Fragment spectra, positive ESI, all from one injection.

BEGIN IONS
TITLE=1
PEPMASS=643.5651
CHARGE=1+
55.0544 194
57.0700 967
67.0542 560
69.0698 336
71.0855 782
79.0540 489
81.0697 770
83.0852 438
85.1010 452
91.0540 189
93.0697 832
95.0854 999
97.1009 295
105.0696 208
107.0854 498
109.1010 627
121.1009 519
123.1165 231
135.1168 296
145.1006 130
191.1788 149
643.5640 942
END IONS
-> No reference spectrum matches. Ranked ion formulas (unconfirmed): C42H75O4+, score 0.88. Top candidate: [M+H]+ of C42H74O4. Assuming C42H75O4+: assigned ions: 191.1788 C14H23+, 145.1006 C11H13+, 135.1168 C10H15+, 123.1165 C9H15+, 121.1009 C9H13+, 109.1010 C8H13+, 107.0854 C8H11+, 105.0696 C8H9+, 97.1009 C7H13+, 95.0854 C7H11+, 93.0697 C7H9+, 91.0540 C7H7+, 85.1010 C6H13+, 83.0852 C6H11+, 81.0697 C6H9+, 79.0540 C6H7+, 71.0855 C5H11+, 69.0698 C5H9+, 67.0542 C5H7+, 57.0700 C4H9+, 55.0544 C4H7+. RT = 687 s

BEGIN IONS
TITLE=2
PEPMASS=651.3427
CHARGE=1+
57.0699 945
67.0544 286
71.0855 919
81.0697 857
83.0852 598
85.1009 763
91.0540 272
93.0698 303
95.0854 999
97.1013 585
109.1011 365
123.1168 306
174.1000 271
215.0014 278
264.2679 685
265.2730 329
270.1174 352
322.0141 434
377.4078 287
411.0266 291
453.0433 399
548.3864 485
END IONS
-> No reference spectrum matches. Ranked ion formulas (unconfirmed): C30H56N2O9PS+, score 0.29. Fragments with one fitting formula: 123.1168 C9H15+, 109.1011 C8H13+, 97.1013 C7H13+, 95.0854 C7H11+, 93.0698 C7H9+, 91.0540 C7H7+, 85.1009 C6H13+, 83.0852 C6H11+, 81.0697 C6H9+, 71.0855 C5H11+, 67.0544 C5H7+, 57.0699 C4H9+. Often a marker: 91.0540 (benzyl or tropylium); isomers are possible. RT = 676 s

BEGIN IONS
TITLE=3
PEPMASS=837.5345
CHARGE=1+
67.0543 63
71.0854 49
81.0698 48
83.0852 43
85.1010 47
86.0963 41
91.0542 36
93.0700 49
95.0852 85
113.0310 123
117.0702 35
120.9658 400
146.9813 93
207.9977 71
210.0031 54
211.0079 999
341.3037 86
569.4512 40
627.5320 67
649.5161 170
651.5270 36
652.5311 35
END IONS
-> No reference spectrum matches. No confident formula. Fragments with one fitting formula: 95.0852 C7H11+, 67.0543 C5H7+. RT = 677 s

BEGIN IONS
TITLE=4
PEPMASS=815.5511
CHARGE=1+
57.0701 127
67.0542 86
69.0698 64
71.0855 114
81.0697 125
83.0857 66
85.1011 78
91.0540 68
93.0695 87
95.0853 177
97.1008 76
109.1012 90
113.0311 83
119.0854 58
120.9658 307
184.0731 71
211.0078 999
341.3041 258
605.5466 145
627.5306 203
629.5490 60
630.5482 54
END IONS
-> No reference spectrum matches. No confident formula. Fragments with one fitting formula: 119.0854 C9H11+, 109.1012 C8H13+, 97.1008 C7H13+, 95.0853 C7H11+, 93.0695 C7H9+, 91.0540 C7H7+, 85.1011 C6H13+, 83.0857 C6H11+, 81.0697 C6H9+, 71.0855 C5H11+, 69.0698 C5H9+, 67.0542 C5H7+, 57.0701 C4H9+. RT = 689 s

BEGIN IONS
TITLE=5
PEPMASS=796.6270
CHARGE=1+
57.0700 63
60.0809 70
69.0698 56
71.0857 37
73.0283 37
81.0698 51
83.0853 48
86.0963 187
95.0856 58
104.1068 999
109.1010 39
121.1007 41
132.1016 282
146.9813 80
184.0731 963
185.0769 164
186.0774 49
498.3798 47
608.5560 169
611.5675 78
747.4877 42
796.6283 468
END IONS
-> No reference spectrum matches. No confident formula. Fragments with one fitting formula: 132.1016 C6H14NO2+, 104.1068 C5H14NO+, 95.0856 C7H11+, 86.0963 C5H12N+, 81.0698 C6H9+, 69.0698 C5H9+, 60.0809 C3H10N+, 57.0700 C4H9+. Often a marker: 104.1068 (choline); isomers are possible. RT = 699 s

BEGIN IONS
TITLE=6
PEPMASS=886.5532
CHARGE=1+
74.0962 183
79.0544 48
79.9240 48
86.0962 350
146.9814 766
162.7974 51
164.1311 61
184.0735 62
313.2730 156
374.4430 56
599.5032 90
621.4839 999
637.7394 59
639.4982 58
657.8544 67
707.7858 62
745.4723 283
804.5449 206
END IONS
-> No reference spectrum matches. No confident formula. Fragments with one fitting formula: 86.0962 C5H12N+, 74.0962 C4H12N+. RT = 708 s

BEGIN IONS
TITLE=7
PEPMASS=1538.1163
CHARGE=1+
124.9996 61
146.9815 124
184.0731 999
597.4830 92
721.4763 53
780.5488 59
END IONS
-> Likely the lipid PC 34:2 (C42H80NO8P, [2M+Na]+). Another ion of the same compound would help confirm this. (p = 0.81). RT = 703 s.
Peak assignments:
146.9815 = C2H5NaO4P+

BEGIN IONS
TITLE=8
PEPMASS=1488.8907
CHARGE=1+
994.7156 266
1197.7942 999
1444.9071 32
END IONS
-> Tentatively GM2 d18:1/24:1, CCCCCCCCC=CCCCCCCCCCCCCCC(=O)NC(COC1OC(CO)C(OC2OC(CO)C(OC3OC(CO)C(O)C(O)C3NC(C)=O)C(OC3(C(=O)O)CC(O)C(NC(C)=O)C(C(O)C(O)CO)O3)C2O)C(O)C1O)C(O)C=CCCCCCCCCCCCCC or a related isomer (C73H131N3O26, [M+Na]+). Likely class: Sphingolipids. Another ion of the same compound would help confirm this. (p = 0.51). RT = 691 s

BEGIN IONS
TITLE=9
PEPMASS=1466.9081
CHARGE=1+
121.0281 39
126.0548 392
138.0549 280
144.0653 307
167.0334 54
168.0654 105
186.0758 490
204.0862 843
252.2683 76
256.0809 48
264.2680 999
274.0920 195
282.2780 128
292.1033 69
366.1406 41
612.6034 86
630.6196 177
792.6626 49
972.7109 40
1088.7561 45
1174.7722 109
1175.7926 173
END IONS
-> Tentatively GM2 d18:1/24:1, CCCCCCCCC=CCCCCCCCCCCCCCC(=O)NC(COC1OC(CO)C(OC2OC(CO)C(OC3OC(CO)C(O)C(O)C3NC(C)=O)C(OC3(C(=O)O)CC(O)C(NC(C)=O)C(C(O)C(O)CO)O3)C2O)C(O)C1O)C(O)C=CCCCCCCCCCCCCC or a related isomer (C73H131N3O26, [M+H]+). Likely class: Sphingolipids. (p = 0.52). RT = 691 s.
Peak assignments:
1175.7926 = C58H115N2O21+
1174.7722 = C57H112N3O21+
282.2780 = C18H36NO+
274.0920 = C11H16NO7+
264.2680 = C18H34N+
256.0809 = C11H14NO6+
252.2683 = C17H34N+
204.0862 = C8H14NO5+
186.0758 = C8H12NO4+
168.0654 = C8H10NO3+
167.0334 = C8H7O4+
144.0653 = C6H10NO3+
138.0549 = C7H8NO2+
126.0548 = C6H8NO2+
Ranked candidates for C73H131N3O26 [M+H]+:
GM2 d18:1/24:1, CCCCCCCCC=CCCCCCCCCCCCCCC(=O)NC(COC1OC(CO)C(OC2OC(CO)C(OC3OC(CO)C(O)C(O)C3NC(C)=O)C(OC3(C(=O)O)CC(O)C(NC(C)=O)C(C(O)C(O)CO)O3)C2O)C(O)C1O)C(O)C=CCCCCCCCCCCCCC (0.28)
none of these (0.72)

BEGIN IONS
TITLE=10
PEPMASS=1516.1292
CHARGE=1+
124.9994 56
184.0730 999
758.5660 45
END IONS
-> [2M+H]+ of PC 34:2, C42H80NO8P. Another ion of the same compound would help confirm this. (p = 0.92). RT = 704 s.
Peak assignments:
184.0730 = C5H15NO4P+
124.9994 = C2H6O4P+

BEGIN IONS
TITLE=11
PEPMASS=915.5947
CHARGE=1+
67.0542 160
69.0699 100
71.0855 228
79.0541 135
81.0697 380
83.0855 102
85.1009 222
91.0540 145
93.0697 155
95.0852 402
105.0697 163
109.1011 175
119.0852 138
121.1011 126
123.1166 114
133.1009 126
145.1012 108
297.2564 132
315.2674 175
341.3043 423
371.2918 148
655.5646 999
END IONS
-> Likely the lipid PI 40:4 (C49H87O13P, [M+H]+). Another ion of the same compound would help confirm this. (p = 0.87). RT = 685 s.
Peak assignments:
655.5646 = C43H75O4+
341.3043 = C21H41O3+
315.2674 = C22H35O+
297.2564 = C22H33+
145.1012 = C11H13+
133.1009 = C10H13+
123.1166 = C9H15+
121.1011 = C9H13+
119.0852 = C9H11+
109.1011 = C8H13+
105.0697 = C8H9+
95.0852 = C7H11+
93.0697 = C7H9+
91.0540 = C7H7+
85.1009 = C6H13+
83.0855 = C6H11+
81.0697 = C6H9+
79.0541 = C6H7+
71.0855 = C5H11+
69.0699 = C5H9+
67.0542 = C5H7+

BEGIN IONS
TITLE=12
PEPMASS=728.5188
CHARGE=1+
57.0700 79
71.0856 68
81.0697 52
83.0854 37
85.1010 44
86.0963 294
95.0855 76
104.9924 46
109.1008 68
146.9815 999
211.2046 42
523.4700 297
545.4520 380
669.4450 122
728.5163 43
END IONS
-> Ion C38H76NNaO8P+, likely [M+Na]+ of C38H76NO8P; structure open. Likely class: Glycerophospholipids. (p = 0.92). RT = 691 s.
Peak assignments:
728.5163 = C38H76NNaO8P+ (precursor)
669.4450 = C35H67NaO8P+ loss of C3H9N
545.4520 = C33H62NaO4+
211.2046 = C14H27O+
146.9815 = C2H5NaO4P+
109.1008 = C8H13+
95.0855 = C7H11+
86.0963 = C5H12N+
85.1010 = C6H13+
81.0697 = C6H9+
71.0856 = C5H11+
57.0700 = C4H9+

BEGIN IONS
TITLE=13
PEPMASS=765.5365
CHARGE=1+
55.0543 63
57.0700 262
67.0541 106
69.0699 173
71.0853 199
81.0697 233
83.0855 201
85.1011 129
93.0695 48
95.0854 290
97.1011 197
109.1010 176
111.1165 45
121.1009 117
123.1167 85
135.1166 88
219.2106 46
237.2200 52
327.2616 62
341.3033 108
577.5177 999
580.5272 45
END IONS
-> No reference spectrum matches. No confident formula. Fragments with one fitting formula: 135.1166 C10H15+, 123.1167 C9H15+, 121.1009 C9H13+, 109.1010 C8H13+, 97.1011 C7H13+, 95.0854 C7H11+, 85.1011 C6H13+, 83.0855 C6H11+, 81.0697 C6H9+, 71.0853 C5H11+, 69.0699 C5H9+, 67.0541 C5H7+, 57.0700 C4H9+, 55.0543 C4H7+. RT = 676 s

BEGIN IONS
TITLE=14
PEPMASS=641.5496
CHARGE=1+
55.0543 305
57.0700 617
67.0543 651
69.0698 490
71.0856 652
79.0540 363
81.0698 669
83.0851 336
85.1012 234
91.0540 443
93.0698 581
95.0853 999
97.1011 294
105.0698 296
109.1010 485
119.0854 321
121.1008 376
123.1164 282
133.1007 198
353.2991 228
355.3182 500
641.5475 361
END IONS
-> Ion formula probably C42H73O4+. RT = 674 s.
Peak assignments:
641.5475 = C42H73O4+ (precursor)
133.1007 = C10H13+
123.1164 = C9H15+
121.1008 = C9H13+
119.0854 = C9H11+
109.1010 = C8H13+
105.0698 = C8H9+
97.1011 = C7H13+
95.0853 = C7H11+
93.0698 = C7H9+
91.0540 = C7H7+
85.1012 = C6H13+
83.0851 = C6H11+
81.0698 = C6H9+
79.0540 = C6H7+
71.0856 = C5H11+
69.0698 = C5H9+
67.0543 = C5H7+
57.0700 = C4H9+
55.0543 = C4H7+

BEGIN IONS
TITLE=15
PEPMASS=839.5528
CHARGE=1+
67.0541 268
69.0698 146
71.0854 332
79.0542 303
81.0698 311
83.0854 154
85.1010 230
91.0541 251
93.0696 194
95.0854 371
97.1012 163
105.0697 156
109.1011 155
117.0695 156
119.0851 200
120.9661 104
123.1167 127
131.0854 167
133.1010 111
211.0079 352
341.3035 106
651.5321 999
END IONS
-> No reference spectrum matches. No confident formula. Fragments with one fitting formula: 133.1010 C10H13+, 131.0854 C10H11+, 123.1167 C9H15+, 119.0851 C9H11+, 117.0695 C9H9+, 109.1011 C8H13+, 105.0697 C8H9+, 97.1012 C7H13+, 95.0854 C7H11+, 93.0696 C7H9+, 91.0541 C7H7+, 85.1010 C6H13+, 83.0854 C6H11+, 81.0698 C6H9+, 79.0542 C6H7+, 71.0854 C5H11+, 69.0698 C5H9+, 67.0541 C5H7+. Often a marker: 91.0541 (benzyl or tropylium); isomers are possible. RT = 675 s

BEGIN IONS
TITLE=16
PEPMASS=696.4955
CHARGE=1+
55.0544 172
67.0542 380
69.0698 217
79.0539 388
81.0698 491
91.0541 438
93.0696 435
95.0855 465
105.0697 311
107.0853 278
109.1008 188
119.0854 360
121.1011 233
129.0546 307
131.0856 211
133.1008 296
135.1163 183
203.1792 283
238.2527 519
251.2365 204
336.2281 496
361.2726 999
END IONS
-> Ion formula probably C39H71NO7P+. (p = 0.89). RT = 692 s.
Peak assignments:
361.2726 = C23H37O3+
336.2281 = C16H35NO4P+
251.2365 = C17H31O+
238.2527 = C16H32N+
203.1792 = C15H23+
135.1163 = C10H15+
133.1008 = C10H13+
131.0856 = C10H11+
129.0546 = C6H9O3+
121.1011 = C9H13+
119.0854 = C9H11+
109.1008 = C8H13+
107.0853 = C8H11+
105.0697 = C8H9+
95.0855 = C7H11+
93.0696 = C7H9+
91.0541 = C7H7+
81.0698 = C6H9+
79.0539 = C6H7+
69.0698 = C5H9+
67.0542 = C5H7+
55.0544 = C4H7+

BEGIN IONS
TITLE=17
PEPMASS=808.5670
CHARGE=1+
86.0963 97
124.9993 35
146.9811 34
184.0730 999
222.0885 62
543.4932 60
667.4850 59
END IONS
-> Tentatively CCCCCCCCCCCCCCCC(=O)OCC(COP(=O)([O-])OCC[N+](C)(C)C)OC(=O)CCCCCCCC1OOC(CCCCCCCC)O1 or a related isomer (C42H82NO11P, [M+H]+). Likely class: Glycerophospholipids. (p = 0.52). RT = 684 s.
Peak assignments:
222.0885 = C8H17NO4P+
184.0730 = C5H15NO4P+
86.0963 = C5H12N+

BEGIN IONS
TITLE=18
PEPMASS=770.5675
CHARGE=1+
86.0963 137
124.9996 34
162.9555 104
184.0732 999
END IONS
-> Ion formula probably C43H81NO8P+. (p = 0.81). RT = 697 s.
Peak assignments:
184.0732 = C5H15NO4P+
86.0963 = C5H12N+

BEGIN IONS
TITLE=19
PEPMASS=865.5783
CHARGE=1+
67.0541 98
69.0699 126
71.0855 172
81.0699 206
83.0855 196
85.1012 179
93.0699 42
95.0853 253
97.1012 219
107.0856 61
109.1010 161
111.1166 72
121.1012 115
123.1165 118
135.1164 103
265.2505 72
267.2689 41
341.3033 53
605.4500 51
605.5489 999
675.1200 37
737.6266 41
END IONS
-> Ion C45H86O13P+, likely [M+H]+ of C45H85O13P; structure open. Likely class: Glycerophospholipids. (p = 0.90). RT = 682 s.
Peak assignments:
605.5489 = C39H73O4+
341.3033 = C21H41O3+
135.1164 = C10H15+
123.1165 = C9H15+
121.1012 = C9H13+
111.1166 = C8H15+
109.1010 = C8H13+
107.0856 = C8H11+
97.1012 = C7H13+
95.0853 = C7H11+
93.0699 = C7H9+
85.1012 = C6H13+
83.0855 = C6H11+
81.0699 = C6H9+
71.0855 = C5H11+
69.0699 = C5H9+
67.0541 = C5H7+

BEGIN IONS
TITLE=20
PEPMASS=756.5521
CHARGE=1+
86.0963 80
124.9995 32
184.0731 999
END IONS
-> Ion C42H79NO8P+, likely [M+H]+ of C42H78NO8P; structure open. Likely class: Glycerophospholipids. (p = 0.93). RT = 688 s.
Peak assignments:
184.0731 = C5H15NO4P+
86.0963 = C5H12N+

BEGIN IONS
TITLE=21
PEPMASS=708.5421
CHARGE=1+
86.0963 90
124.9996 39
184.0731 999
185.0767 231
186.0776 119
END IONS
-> Tentatively the lipid PC 30:0 (C38H76NO8P, [M+H]+). The selected precursor is its M+2 isotope peak. (p = 0.56). RT = 685 s

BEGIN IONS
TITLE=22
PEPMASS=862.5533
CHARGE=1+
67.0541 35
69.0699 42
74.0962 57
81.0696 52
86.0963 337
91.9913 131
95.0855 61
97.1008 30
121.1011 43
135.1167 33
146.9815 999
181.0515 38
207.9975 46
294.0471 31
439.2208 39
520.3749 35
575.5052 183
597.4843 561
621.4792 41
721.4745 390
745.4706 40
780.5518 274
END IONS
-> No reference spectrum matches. No confident formula. Fragments with one fitting formula: 95.0855 C7H11+, 86.0963 C5H12N+, 81.0696 C6H9+, 74.0962 C4H12N+. Often a marker: 86.0963 (leucine or isoleucine immonium); isomers are possible. RT = 704 s

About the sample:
Species: Homo sapiens
Acquired on: Thermo Q Exactive Orbitrap
Sample metadata: time: 24 hours; treatment: 13C3 serine tracer; material: lung cancer cells; strain: A549; genotype: wild type; method: reversed phase C18, positive mode
Study: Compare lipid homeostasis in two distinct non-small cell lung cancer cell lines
